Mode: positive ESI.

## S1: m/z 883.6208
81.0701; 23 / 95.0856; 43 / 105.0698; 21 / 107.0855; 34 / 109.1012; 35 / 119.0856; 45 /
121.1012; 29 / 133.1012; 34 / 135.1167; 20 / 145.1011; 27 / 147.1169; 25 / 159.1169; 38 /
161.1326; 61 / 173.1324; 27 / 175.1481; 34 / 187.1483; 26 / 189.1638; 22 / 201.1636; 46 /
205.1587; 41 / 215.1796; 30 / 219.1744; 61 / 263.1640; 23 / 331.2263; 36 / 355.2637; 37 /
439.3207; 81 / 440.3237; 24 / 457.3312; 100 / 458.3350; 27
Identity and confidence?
A weak lead: CAR 17:2;O2, C24H43NO6, [2M+H]+. This ion alone may not settle the call. Elutes at 4.1 min.
Assigned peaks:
457.3312 = C29H45O4+
439.3207 = C29H43O3+
355.2637 = C24H35O2+
331.2263 = C21H31O3+
263.1640 = C16H23O3+
219.1744 = C15H23O+
215.1796 = C16H23+
205.1587 = C14H21O+
201.1636 = C15H21+
189.1638 = C14H21+
187.1483 = C14H19+
175.1481 = C13H19+
173.1324 = C13H17+
161.1326 = C12H17+
159.1169 = C12H15+
147.1169 = C11H15+
145.1011 = C11H13+
135.1167 = C10H15+
119.0856 = C9H11+
109.1012 = C8H13+
107.0855 = C8H11+
105.0698 = C8H9+
95.0856 = C7H11+
81.0701 = C6H9+

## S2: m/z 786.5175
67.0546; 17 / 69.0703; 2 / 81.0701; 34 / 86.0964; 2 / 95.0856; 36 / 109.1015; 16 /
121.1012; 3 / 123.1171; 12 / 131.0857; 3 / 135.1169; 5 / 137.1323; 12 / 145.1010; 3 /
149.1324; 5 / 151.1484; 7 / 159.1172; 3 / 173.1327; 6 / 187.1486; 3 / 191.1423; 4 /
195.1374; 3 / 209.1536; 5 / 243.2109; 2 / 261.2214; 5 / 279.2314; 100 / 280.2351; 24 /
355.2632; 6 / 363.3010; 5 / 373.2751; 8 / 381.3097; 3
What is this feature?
Small ions: 173.1327 C13H17+, 151.1484 C11H19+, 137.1323 C10H17+, 123.1171 C9H15+, 109.1015 C8H13+, 95.0856 C7H11+, 81.0701 C6H9+, 67.0546 C5H7+. Elutes at 4.2 min.

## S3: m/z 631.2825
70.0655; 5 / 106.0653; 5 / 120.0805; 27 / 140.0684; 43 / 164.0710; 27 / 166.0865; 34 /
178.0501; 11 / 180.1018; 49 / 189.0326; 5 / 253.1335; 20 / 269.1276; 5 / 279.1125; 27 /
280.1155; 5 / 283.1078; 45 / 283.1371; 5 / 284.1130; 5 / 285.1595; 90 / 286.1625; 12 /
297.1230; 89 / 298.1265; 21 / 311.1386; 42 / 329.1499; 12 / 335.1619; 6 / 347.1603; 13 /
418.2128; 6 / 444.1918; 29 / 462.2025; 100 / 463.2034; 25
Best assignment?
Small ions: 120.0805 C8H10N+, 106.0653 C7H8N+, 70.0655 C4H8N+. Elutes at 4.2 min.

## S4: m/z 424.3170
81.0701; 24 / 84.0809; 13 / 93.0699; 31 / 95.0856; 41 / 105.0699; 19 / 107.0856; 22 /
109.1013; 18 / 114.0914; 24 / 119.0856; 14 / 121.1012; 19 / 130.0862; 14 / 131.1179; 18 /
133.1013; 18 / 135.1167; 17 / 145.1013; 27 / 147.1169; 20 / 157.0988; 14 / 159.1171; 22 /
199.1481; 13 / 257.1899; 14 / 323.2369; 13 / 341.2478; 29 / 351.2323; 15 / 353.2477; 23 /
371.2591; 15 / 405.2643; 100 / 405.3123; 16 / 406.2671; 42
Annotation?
Small ions: 159.1171 C12H15+, 147.1169 C11H15+, 145.1013 C11H13+, 135.1167 C10H15+, 119.0856 C9H11+, 114.0914 C6H12NO+, 109.1013 C8H13+, 107.0856 C8H11+, 105.0699 C8H9+, 95.0856 C7H11+, 93.0699 C7H9+, 84.0809 C5H10N+, 81.0701 C6H9+. Elutes at 4.2 min.

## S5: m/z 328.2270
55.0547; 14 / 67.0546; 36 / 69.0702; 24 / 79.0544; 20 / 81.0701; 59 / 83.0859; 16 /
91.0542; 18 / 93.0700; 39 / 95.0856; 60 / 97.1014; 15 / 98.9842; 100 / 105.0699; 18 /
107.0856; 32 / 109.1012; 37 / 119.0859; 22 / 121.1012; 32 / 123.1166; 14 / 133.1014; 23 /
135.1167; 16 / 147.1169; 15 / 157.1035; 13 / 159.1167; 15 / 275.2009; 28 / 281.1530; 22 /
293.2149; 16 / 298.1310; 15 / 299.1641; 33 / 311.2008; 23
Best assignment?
Tentative composition C21H30NO2+. Elutes at 4.7 min.
Assigned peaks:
311.2008 = C21H27O2+ (loss of NH3)
293.2149 = C21H27N+•
275.2009 = C18H27O2+ (loss of C3H3N)
159.1167 = C12H15+ (loss of C9H15NO2)
147.1169 = C11H15+ (loss of C10H15NO2)
135.1167 = C10H15+ (loss of C11H15NO2)
123.1166 = C9H15+
119.0859 = C9H11+
109.1012 = C8H13+
107.0856 = C8H11+
105.0699 = C8H9+
97.1014 = C7H13+
95.0856 = C7H11+
93.0700 = C7H9+
91.0542 = C7H7+
83.0859 = C6H11+
81.0701 = C6H9+
79.0544 = C6H7+
69.0702 = C5H9+
67.0546 = C5H7+
55.0547 = C4H7+

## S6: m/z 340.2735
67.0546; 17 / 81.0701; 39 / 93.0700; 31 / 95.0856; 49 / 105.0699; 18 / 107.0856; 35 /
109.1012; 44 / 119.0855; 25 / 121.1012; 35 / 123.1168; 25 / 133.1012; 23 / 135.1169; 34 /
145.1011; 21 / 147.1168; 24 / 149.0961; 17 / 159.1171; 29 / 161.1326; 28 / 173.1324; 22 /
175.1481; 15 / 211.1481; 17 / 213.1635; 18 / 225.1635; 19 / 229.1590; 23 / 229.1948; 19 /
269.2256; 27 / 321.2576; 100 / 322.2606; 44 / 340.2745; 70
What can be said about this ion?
Small ions: 173.1324 C13H17+, 161.1326 C12H17+, 159.1171 C12H15+, 147.1168 C11H15+, 145.1011 C11H13+, 135.1169 C10H15+, 123.1168 C9H15+, 119.0855 C9H11+, 109.1012 C8H13+, 107.0856 C8H11+, 105.0699 C8H9+, 95.0856 C7H11+, 93.0700 C7H9+, 81.0701 C6H9+, 67.0546 C5H7+. Elutes at 4.7 min.

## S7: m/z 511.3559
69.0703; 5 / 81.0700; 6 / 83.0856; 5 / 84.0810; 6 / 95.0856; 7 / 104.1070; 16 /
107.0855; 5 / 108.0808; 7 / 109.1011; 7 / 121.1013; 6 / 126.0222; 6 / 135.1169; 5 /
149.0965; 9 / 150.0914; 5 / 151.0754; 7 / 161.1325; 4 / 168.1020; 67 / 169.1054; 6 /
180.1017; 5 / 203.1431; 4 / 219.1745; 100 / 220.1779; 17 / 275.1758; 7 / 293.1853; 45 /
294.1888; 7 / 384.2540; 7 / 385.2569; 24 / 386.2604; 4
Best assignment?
Tentative composition C28H51N2O4S+. Elutes at 5.1 min.
Assigned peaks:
385.2569 = C25H37OS+ (loss of C3H14N2O3)
293.1853 = C16H25N2O3+
275.1758 = C16H23N2O2+
219.1745 = C15H23O+
203.1431 = C14H19O+
180.1017 = C10H14NO2+
168.1020 = C9H14NO2+
161.1325 = C12H17+
151.0754 = C9H11O2+
150.0914 = C9H12NO+
149.0965 = C10H13O+
135.1169 = C10H15+
126.0222 = C2H8NO3S+
109.1011 = C8H13+
108.0808 = C7H10N+
107.0855 = C8H11+
104.1070 = C5H14NO+
95.0856 = C7H11+
84.0810 = C5H10N+
83.0856 = C6H11+
81.0700 = C6H9+
69.0703 = C5H9+

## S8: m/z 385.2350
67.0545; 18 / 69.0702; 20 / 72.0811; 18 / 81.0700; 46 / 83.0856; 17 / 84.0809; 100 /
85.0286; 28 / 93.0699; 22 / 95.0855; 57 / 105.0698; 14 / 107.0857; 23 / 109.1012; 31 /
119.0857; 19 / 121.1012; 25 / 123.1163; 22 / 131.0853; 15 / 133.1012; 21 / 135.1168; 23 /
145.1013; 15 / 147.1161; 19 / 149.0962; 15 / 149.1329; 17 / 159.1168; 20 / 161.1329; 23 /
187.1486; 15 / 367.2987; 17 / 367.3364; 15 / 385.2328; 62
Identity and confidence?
Small ions: 161.1329 C12H17+, 159.1168 C12H15+, 149.1329 C11H17+, 149.0962 C10H13O+, 147.1161 C11H15+, 145.1013 C11H13+, 135.1168 C10H15+, 131.0853 C10H11+, 123.1163 C9H15+, 119.0857 C9H11+, 109.1012 C8H13+, 107.0857 C8H11+, 105.0698 C8H9+, 95.0855 C7H11+, 93.0699 C7H9+, 85.0286 C4H5O2+, 84.0809 C5H10N+, 83.0856 C6H11+, 81.0700 C6H9+, 72.0811 C4H10N+, 69.0702 C5H9+, 67.0545 C5H7+. Ranked ion formulas (unconfirmed): C19H33N2O6+ (100% of fragment height). Elutes at 5.1 min.

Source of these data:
Species: Mus musculus
Mass spectrometer: Q Exactive
Preparation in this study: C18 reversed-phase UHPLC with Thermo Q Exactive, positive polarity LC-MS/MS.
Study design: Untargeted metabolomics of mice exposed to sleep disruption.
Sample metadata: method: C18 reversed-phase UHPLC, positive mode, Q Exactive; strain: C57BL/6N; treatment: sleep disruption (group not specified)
Study: ONR MouseStudy
